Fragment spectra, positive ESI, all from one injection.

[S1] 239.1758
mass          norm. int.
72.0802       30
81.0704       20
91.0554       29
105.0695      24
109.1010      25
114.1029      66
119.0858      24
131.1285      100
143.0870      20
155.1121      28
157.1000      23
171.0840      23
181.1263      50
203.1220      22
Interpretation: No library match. Formula: undetermined. By mass alone: 131.1285 C5H15N4+, 119.0858 C9H11+, 109.1010 C8H13+, 105.0695 C8H9+, 81.0704 C6H9+, 72.0802 C4H10N+. It comes off at 479 s.

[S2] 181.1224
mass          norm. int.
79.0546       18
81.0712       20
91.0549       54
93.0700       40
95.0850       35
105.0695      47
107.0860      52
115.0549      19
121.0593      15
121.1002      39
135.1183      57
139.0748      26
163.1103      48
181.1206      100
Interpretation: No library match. Formula: undetermined. Mass differences fit C3H6 to 139.0748, CH2O2 to 135.1183. By mass alone: 107.0860 C8H11+, 105.0695 C8H9+, 95.0850 C7H11+, 93.0700 C7H9+, 91.0549 C7H7+, 79.0546 C6H7+. It comes off at 480 s.

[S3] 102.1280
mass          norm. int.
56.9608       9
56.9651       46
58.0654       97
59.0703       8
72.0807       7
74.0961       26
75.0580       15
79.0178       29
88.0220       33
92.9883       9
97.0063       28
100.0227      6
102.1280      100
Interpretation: Tentatively Triethylamine, CCN(CC)CC (C6H15N, [M+H]+). It comes off at 466 s.

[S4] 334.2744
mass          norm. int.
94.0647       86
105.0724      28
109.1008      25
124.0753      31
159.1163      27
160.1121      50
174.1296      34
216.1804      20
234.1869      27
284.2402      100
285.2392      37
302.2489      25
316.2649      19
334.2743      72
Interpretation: Best ion formula, uncertain: C21H36NO2+. Confidence 0.86. It comes off at 464 s.
Chance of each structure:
  pregnenolone, CC(=O)C1CCC2C3CC=C4CC(O)CCC4(C)C3CCC12C as [M+NH4]+ (22%)
  5beta-pregnan-3,20-dione, CC(=O)C1CCC2C3CCC4CC(=O)CCC4(C)C3CCC12C as [M+NH4]+ (4%)
  COC1CC2(C)C(C#N)CCC2C2CCCCC(O)CCC(C)C12 as [M+H]+ (3%)
  none of these (71%)
Peak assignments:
  334.2743 C21H36NO2+ (precursor)
  316.2649 C21H34NO+ loss of H2O
  302.2489 C20H32NO+ loss of CH4O
  160.1121 C11H14N+
  159.1163 C12H15+
  124.0753 C7H10NO+
  109.1008 C8H13+
  94.0647 C6H8N+

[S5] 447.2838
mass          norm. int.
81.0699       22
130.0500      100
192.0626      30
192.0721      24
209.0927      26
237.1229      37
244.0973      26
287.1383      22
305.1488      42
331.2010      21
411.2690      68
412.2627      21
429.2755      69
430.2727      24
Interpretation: Best ion formula, uncertain: C25H39N2O5+. Confidence 0.63. It comes off at 485 s.
Peak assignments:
  429.2755 C25H37N2O4+ loss of H2O
  331.2010 C19H27N2O3+
  305.1488 C16H21N2O4+
  287.1383 C16H19N2O3+
  244.0973 C14H14NO3+
  237.1229 C12H17N2O3+
  209.0927 C10H13N2O3+
  130.0500 C5H8NO3+
  81.0699 C6H9+

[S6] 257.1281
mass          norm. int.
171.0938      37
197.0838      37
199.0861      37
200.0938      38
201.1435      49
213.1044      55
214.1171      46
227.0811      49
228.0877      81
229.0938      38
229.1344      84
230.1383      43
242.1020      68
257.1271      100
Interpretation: Ion formula C15H17N2O2+; adduct and structure open. It comes off at 471 s.

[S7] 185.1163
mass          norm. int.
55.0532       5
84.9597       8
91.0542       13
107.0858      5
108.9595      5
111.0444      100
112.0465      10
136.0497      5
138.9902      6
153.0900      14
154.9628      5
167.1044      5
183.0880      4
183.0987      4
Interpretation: Ion formula C10H17O3+; adduct and structure open. This scan alone may not settle the call. Confidence 0.93. It comes off at 484 s.
Peak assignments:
  153.0900 C9H13O2+ loss of CH4O
  111.0444 C6H7O2+ loss of C4H10O
  107.0858 C8H11+ loss of C2H6O3
  91.0542 C7H7+ loss of C3H10O3

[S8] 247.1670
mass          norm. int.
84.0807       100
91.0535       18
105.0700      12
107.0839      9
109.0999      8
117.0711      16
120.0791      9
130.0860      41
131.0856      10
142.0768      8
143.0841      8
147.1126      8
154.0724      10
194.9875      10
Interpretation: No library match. Formula: undetermined. By mass alone: 147.1126 C6H15N2O2+, 91.0535 C7H7+, 84.0807 C5H10N+. It comes off at 474 s.

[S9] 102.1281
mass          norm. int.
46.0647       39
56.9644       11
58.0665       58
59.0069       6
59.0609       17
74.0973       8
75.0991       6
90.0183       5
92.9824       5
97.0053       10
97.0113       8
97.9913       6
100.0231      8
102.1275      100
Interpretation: Ion formula C6H16N+; adduct and structure open. This scan alone may not settle the call. It comes off at 463 s.

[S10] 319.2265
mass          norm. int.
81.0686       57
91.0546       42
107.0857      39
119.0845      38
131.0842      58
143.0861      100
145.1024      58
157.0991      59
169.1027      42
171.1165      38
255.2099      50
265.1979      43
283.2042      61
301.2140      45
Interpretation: Ion formula C20H31O3+; adduct and structure open. It comes off at 476 s.

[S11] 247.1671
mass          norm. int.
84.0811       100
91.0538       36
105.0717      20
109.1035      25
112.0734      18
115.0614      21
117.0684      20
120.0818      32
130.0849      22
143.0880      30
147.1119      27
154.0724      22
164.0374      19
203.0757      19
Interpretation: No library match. Formula: undetermined. By mass alone: 91.0538 C7H7+, 84.0811 C5H10N+. It comes off at 476 s.

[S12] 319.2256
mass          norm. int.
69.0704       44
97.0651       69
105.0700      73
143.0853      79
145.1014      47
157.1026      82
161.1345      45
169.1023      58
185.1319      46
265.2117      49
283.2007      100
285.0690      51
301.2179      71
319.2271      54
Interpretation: C20H31O3+; most likely C20H30O3 as [M+H]+. No structure assigned. It comes off at 474 s.

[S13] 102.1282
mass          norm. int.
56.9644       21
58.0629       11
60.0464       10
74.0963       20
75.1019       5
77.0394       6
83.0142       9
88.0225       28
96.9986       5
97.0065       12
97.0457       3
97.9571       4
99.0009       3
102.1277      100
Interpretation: Ion formula C6H16N+; adduct and structure open. This scan alone may not settle the call. It comes off at 477 s.

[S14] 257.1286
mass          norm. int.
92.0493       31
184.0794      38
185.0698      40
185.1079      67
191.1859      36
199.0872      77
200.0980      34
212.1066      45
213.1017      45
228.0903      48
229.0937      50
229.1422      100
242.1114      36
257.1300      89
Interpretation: Best ion formula, uncertain: C15H17N2O2+. Much of the strong signal is not assigned to this ion. It comes off at 470 s.

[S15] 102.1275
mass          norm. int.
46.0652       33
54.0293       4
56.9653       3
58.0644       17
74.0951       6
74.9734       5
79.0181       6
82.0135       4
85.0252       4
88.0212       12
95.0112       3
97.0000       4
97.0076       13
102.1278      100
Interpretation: Ion formula C6H16N+; adduct and structure open. This scan alone may not settle the call. It comes off at 471 s.

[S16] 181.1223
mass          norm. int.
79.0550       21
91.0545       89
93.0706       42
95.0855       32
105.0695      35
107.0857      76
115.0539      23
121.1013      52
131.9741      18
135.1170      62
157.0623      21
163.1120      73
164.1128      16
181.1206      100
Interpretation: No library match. Formula candidates: C11H17O2+, score 0.94. If C11H17O2+: assigned ions: 163.1120 C11H15O+, 135.1170 C10H15+, 121.1013 C9H13+, 115.0539 C9H7+, 107.0857 C8H11+, 105.0695 C8H9+, 95.0855 C7H11+, 93.0706 C7H9+, 91.0545 C7H7+, 79.0550 C6H7+. Mass differences fit H2O to 163.1120, CH2O2 to 135.1170, C2H4O2 to 121.1013. It comes off at 481 s.

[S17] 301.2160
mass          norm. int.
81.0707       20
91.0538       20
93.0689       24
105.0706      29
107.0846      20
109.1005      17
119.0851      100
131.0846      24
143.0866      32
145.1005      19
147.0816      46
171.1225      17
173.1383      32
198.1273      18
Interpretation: Ion formula C20H29O2+; adduct and structure open. It comes off at 478 s.

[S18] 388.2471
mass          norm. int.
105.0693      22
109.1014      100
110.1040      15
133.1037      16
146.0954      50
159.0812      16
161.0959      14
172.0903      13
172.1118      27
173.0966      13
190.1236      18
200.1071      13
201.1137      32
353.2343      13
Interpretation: Best ion formula, uncertain: C23H34NO4+. Confidence 0.63. It comes off at 477 s.
Peak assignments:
  353.2343 C23H31NO2+•
  201.1137 C13H15NO+•
  200.1071 C13H14NO+
  190.1236 C12H16NO+
  173.0966 C12H13O+
  172.1118 C12H14N+
  161.0959 C11H13O+
  159.0812 C11H11O+
  109.1014 C8H13+
  105.0693 C8H9+

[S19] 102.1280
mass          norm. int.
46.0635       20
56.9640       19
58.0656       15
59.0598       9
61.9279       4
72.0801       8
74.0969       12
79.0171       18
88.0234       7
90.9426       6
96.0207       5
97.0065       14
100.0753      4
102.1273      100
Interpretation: Ion formula C6H16N+; adduct and structure open. This scan alone may not settle the call. It comes off at 470 s.

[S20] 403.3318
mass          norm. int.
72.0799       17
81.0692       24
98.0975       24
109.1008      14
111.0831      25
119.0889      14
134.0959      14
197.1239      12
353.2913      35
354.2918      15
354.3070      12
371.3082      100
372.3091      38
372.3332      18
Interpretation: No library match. Formula: undetermined. By mass alone: 134.0959 C9H12N+, 109.1008 C8H13+, 81.0692 C6H9+, 72.0799 C4H10N+. It comes off at 488 s.

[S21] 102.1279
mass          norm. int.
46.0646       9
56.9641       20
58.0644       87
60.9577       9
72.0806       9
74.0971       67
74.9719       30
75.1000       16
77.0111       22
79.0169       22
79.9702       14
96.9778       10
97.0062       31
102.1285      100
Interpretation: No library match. Formula: undetermined. Mass differences fit C2H4 to 74.0971, C4H8 to 46.0646. By mass alone: 74.0971 C4H12N+, 72.0806 C4H10N+, 58.0644 C3H8N+, 46.0646 C2H8N+. It comes off at 478 s.

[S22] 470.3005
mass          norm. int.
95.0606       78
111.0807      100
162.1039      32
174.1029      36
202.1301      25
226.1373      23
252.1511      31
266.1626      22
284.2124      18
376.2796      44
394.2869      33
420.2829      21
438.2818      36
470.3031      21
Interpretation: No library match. Formula: undetermined. By mass alone: 111.0807 C7H11O+, 95.0606 C5H7N2+. It comes off at 464 s.

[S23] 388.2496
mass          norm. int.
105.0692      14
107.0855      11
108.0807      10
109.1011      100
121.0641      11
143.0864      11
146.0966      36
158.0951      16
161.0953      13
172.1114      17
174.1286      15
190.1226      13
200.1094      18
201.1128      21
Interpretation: Best ion formula, uncertain: C23H34NO4+. Confidence 0.63. It comes off at 479 s.
Peak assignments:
  201.1128 C10H17O4+
  190.1226 C12H16NO+
  174.1286 C12H16N+
  172.1114 C12H14N+
  161.0953 C11H13O+
  146.0966 C10H12N+
  143.0864 C11H11+
  121.0641 C8H9O+
  109.1011 C8H13+
  108.0807 C7H10N+
  107.0855 C8H11+
  105.0692 C8H9+

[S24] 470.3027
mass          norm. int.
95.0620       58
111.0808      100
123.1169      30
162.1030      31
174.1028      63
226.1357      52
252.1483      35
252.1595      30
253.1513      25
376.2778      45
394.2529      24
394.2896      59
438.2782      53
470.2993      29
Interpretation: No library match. Formula: undetermined. Mass differences fit CH4O to 438.2782. By mass alone: 123.1169 C9H15+, 111.0808 C7H11O+. It comes off at 462 s.

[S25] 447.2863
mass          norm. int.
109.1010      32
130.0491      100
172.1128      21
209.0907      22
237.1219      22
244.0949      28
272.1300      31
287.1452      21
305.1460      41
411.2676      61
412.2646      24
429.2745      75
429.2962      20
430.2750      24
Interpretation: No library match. Formula: undetermined. Mass differences fit 2 H2O to 411.2676. By mass alone: 172.1128 C12H14N+, 130.0491 C5H8NO3+, 109.1010 C8H13+. It comes off at 484 s.

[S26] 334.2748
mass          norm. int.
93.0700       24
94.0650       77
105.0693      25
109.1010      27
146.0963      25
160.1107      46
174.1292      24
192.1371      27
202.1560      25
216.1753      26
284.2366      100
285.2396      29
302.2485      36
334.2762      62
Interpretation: C21H36NO2+; most likely C21H35NO2 as [M+H]+. No structure assigned. Confidence 0.80. It comes off at 466 s.
Peak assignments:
  334.2762 C21H36NO2+ (precursor)
  302.2485 C20H32NO+ loss of CH4O
  284.2366 C20H30N+ loss of CH6O2
  216.1753 C15H22N+
  146.0963 C10H12N+
  109.1010 C8H13+
  105.0693 C8H9+
  94.0650 C6H8N+
  93.0700 C7H9+

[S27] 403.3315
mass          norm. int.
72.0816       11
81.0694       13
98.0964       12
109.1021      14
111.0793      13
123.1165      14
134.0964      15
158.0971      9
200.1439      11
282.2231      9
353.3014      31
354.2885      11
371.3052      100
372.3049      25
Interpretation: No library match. Formula: undetermined. Mass differences fit CH4O to 371.3052. By mass alone: 158.0971 C11H12N+, 134.0964 C9H12N+, 123.1165 C9H15+, 109.1021 C8H13+, 98.0964 C6H12N+, 81.0694 C6H9+, 72.0816 C4H10N+. It comes off at 486 s.

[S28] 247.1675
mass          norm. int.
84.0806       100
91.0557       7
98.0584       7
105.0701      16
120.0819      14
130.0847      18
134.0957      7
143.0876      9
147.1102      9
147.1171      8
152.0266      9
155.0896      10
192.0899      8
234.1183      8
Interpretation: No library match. Formula: undetermined. By mass alone: 105.0701 C8H9+, 84.0806 C5H10N+. It comes off at 475 s.

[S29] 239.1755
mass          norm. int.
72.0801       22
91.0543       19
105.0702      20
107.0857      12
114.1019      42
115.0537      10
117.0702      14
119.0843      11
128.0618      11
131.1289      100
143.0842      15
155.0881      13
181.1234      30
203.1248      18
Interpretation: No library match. Formula: undetermined. By mass alone: 131.1289 C5H15N4+, 117.0702 C9H9+, 107.0857 C8H11+, 105.0702 C8H9+, 91.0543 C7H7+, 72.0801 C4H10N+. It comes off at 480 s.

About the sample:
Sample origin: Dictyotales
Instrument: UHPLC-ESI-MS qTof
Preparation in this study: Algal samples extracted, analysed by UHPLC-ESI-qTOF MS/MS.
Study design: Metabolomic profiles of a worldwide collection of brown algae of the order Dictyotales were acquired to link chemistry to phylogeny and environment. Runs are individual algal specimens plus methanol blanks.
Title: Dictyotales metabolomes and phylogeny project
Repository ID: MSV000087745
